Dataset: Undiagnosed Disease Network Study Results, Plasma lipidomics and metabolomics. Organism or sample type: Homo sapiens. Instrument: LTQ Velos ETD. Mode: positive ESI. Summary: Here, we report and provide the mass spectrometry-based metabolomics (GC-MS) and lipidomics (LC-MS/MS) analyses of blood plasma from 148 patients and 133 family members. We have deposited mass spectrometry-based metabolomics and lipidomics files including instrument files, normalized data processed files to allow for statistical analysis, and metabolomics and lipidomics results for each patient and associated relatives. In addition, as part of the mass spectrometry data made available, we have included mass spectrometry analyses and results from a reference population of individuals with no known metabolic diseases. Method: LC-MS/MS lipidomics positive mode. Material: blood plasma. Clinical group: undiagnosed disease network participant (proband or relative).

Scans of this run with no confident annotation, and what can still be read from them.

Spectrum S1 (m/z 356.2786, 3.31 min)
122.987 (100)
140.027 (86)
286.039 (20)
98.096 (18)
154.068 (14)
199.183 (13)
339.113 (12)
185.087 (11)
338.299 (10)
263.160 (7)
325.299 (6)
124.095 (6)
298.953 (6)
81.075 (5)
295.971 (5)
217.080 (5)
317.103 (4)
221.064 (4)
Best ion formula, uncertain: C20H38NO4+. This scan alone may not settle the call. Much of the strong signal is not assigned to this ion.

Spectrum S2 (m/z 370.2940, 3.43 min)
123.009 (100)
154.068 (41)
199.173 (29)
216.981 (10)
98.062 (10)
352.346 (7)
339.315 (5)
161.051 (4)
Best ion formula, uncertain: C21H40NO4+. This scan alone may not settle the call.

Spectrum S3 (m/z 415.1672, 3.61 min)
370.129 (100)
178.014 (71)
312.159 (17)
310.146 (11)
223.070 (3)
The ion is C22H27N2O4S+. This scan alone may not settle the call.

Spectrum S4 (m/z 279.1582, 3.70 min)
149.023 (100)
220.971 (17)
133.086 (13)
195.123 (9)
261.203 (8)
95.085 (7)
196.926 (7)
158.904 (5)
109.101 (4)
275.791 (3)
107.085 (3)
Likely formula C16H22O4 ([M+H]+, ion C16H23O4+). Class: Benzene and substituted derivatives. Estimated probability 0.92.
Peaks:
95.085 = C7H11+ (loss of C9H12O4)
109.101 = C8H13+ (loss of C8H10O4)
149.023 = C8H5O3+ (loss of C8H18O)
Ranked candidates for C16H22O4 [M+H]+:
Dibutyl phthalate, CCCCOC(=O)c1ccccc1C(=O)OCCCC, p=0.30
Diisobutyl phthalate, CC(C)COC(=O)c1ccccc1C(=O)OCC(C)C, p=0.11
MEHP, CCCCC(CC)COC(=O)c1ccccc1C(=O)O, p=0.08
Octyl hydrogen phthalate, CCCCCCCCOC(=O)c1ccccc1C(=O)O, p=0.05
other, p=0.46

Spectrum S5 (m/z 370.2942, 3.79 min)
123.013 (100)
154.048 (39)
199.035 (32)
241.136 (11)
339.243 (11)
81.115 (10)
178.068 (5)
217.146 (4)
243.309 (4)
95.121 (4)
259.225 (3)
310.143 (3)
Best ion formula, uncertain: C21H40NO4+. This scan alone may not settle the call. Much of the strong signal is not assigned to this ion.

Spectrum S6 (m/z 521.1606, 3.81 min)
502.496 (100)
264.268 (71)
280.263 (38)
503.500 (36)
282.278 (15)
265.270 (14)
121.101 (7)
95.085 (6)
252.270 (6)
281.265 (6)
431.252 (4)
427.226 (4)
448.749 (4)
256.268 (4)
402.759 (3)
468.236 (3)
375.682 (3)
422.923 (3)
Small ions: 121.101 C9H13+, 95.085 C7H11+. No formula scored well. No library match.

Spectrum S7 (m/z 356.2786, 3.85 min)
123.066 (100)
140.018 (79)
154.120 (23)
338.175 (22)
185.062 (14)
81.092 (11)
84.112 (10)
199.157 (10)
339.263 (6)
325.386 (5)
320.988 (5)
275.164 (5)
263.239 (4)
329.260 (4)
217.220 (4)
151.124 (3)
Best ion formula, uncertain: C20H38NO4+. This scan alone may not settle the call.

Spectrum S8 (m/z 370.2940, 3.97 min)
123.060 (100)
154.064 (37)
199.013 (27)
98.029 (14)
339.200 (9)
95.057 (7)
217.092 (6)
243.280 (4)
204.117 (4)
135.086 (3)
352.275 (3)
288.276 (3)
Best ion formula, uncertain: C21H40NO4+. This scan alone may not settle the call.
